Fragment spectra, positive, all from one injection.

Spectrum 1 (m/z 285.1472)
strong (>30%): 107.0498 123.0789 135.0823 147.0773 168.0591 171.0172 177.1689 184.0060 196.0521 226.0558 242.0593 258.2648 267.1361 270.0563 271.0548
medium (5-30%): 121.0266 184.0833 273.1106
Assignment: Composition C18H21O3+; not identified further. A better scan would help confirm this. Elutes at 3.8 min.

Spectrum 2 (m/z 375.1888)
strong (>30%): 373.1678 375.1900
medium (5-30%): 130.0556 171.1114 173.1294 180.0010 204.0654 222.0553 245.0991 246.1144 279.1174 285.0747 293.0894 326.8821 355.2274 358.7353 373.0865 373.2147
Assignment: Tentative composition C18H28N2NaO5+. Another ion of the same compound would help confirm this. Some main peaks are unassigned, so the spectrum may be mixed. Elutes at 3.8 min.

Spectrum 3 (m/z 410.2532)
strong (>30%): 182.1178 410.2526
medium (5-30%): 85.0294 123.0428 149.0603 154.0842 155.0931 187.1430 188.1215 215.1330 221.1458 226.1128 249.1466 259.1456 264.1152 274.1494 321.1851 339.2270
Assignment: Tentative composition C22H36NO6+. Elutes at 3.9 min.

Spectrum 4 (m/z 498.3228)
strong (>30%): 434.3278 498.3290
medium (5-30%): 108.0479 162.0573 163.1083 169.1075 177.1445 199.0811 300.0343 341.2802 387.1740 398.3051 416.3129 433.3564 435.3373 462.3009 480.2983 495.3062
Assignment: Mass differences fit 2 H2O to 462.3009. Fragments with one fitting formula: 169.1075 C7H13N4O+. Elutes at 4.2 min.

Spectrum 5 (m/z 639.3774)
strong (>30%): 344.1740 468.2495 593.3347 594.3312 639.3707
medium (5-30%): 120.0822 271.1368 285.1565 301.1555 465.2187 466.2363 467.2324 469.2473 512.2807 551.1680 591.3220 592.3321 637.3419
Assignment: Mass differences fit C2H6O to 593.3347. Elutes at 4.2 min.

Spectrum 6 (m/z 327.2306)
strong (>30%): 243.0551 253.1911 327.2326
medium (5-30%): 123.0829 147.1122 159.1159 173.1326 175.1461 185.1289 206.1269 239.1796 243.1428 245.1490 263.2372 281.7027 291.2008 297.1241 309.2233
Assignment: Tentative composition C22H31O2+. Some main peaks are unassigned, so the spectrum may be mixed. Elutes at 4.4 min.

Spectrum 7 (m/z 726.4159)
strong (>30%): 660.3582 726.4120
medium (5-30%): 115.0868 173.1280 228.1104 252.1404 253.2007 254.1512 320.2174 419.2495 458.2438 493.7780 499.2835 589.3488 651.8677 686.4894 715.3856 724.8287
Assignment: Fragments with one fitting formula: 173.1280 C8H17N2O2+, 115.0868 C5H11N2O+. Elutes at 4.4 min.

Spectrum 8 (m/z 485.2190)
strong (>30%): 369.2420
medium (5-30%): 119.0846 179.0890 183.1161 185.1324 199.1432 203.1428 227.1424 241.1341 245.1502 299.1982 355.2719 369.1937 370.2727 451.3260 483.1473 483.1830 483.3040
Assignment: Fragments with one fitting formula: 119.0846 C9H11+. Elutes at 4.5 min.

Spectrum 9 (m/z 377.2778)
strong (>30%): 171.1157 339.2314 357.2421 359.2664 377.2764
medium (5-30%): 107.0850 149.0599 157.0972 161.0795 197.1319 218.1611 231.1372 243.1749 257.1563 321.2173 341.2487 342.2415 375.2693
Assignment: Mass differences fit H2O to 359.2664, H2O + NH3 to 342.2415. Fragments with one fitting formula: 171.1157 C13H15+, 157.0972 C7H13N2O2+, 107.0850 C8H11+. Elutes at 4.6 min.

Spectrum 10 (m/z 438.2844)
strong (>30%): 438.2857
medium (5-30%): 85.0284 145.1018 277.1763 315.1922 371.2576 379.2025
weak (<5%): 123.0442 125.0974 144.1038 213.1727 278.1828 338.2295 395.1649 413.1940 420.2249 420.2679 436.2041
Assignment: Tentative composition C24H40NO6+. Elutes at 4.7 min.

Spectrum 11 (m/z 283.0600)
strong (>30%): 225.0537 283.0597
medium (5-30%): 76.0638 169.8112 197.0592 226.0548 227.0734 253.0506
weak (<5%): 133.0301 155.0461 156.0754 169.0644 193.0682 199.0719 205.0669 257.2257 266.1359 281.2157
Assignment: [M+H]+ of C16H10O5; probably Pseudobaptigenin, O=c1c(-c2ccc3c(c2)OCO3)coc2cc(O)ccc12 or a near isomer. Elutes at 4.8 min.

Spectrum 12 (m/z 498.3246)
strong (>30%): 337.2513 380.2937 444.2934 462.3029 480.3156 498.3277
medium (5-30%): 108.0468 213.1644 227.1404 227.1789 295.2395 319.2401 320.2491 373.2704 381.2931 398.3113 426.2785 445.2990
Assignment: Mass differences fit 2 H2O to 462.3029, 3 H2O to 444.2934. Elutes at 4.8 min.

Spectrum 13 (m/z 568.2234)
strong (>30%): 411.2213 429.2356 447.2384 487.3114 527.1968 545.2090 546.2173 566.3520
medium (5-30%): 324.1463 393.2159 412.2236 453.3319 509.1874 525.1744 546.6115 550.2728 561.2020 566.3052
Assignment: Unassigned. Elutes at 4.9 min.

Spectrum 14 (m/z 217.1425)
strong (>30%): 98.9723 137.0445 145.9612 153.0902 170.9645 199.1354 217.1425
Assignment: Tentative composition C11H21O4+. A better scan would help confirm this. Elutes at 4.9 min.

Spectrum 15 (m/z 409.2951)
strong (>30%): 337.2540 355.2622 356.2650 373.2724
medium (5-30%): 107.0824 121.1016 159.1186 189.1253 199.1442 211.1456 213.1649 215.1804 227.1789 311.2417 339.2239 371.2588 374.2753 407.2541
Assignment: [M+H]+ of C24H40O5; a weak lead is cholic acid, CC(CCC(=O)O)C1CCC2C3C(O)CC4CC(O)CCC4(C)C3CC(O)C12C or something close to it. Some main peaks are unassigned, so the spectrum may be mixed. Elutes at 5.0 min.

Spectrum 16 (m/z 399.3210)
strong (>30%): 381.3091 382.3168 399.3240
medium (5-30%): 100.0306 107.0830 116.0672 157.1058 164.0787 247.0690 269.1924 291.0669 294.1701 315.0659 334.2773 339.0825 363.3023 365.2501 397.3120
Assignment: Tentative composition C22H43N2O4+. Elutes at 5.0 min.

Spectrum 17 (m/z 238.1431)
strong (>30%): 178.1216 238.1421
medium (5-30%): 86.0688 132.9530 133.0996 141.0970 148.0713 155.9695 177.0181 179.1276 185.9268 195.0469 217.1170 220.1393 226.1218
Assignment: Tentative composition C13H20NO3+. Elutes at 5.0 min.

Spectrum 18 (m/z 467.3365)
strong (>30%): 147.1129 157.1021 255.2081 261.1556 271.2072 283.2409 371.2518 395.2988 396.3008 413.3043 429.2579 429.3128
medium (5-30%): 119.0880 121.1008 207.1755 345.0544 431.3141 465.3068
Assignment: Tentative composition C27H47O6+. Some main peaks are unassigned, so the spectrum may be mixed. Elutes at 5.1 min.

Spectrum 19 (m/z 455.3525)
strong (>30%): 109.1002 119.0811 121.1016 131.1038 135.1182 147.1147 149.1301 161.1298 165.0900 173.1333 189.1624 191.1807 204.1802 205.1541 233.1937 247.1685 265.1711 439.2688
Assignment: Fragments with one fitting formula: 119.0811 C4H11N2O2+. Elutes at 5.1 min.

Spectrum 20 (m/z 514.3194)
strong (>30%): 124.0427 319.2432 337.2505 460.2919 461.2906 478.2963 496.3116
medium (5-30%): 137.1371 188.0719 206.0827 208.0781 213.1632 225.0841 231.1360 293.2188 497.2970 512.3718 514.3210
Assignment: C27H48NO6S+; most likely C27H47NO6S as [M+H]+. No structure assigned. Elutes at 5.1 min.

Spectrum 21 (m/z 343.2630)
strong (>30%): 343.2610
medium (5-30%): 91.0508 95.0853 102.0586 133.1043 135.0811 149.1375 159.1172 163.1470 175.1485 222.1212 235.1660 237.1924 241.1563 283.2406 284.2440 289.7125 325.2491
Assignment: Tentative composition C23H35O2+. Elutes at 5.2 min.

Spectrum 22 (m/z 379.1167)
strong (>30%): 165.0179 [C8H5O4+] 379.1174 [C22H19O6+ precursor]
medium (5-30%): 147.0430 [C9H7O2+] 166.0173 173.0967 191.0312 203.0719 215.1792 273.0739 285.0757 [C16H13O5+ (C6H6O lost)] 359.2435 359.2756
weak (<5%): 154.0023 189.0901 [C12H13O2+] 259.0563 286.0775 293.7106 360.2687
Assignment: C22H19O6+; most likely C22H18O6 as [M+H]+. No structure assigned. Elutes at 5.3 min.

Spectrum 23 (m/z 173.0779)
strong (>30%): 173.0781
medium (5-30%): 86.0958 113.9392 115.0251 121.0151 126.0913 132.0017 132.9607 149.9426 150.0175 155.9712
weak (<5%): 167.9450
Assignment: Unknown. Elutes at 5.4 min.

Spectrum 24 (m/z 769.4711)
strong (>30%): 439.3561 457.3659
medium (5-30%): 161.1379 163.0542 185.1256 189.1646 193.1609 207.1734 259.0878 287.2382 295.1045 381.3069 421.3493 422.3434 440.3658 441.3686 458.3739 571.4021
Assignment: Composition C41H69O13+; not identified further. Elutes at 5.4 min.

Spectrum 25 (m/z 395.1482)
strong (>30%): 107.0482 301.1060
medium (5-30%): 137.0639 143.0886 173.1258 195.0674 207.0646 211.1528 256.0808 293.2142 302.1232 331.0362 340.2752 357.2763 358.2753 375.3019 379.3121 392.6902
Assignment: Tentative composition C23H23O6+. Some main peaks are unassigned, so the spectrum may be mixed. Elutes at 5.7 min.

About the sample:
Organism or sample type: Mus musculus
Mass spectrometer: maXis
Preparation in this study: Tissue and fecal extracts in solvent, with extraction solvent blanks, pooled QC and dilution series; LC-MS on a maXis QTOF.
Project: CalTech murine model autism study
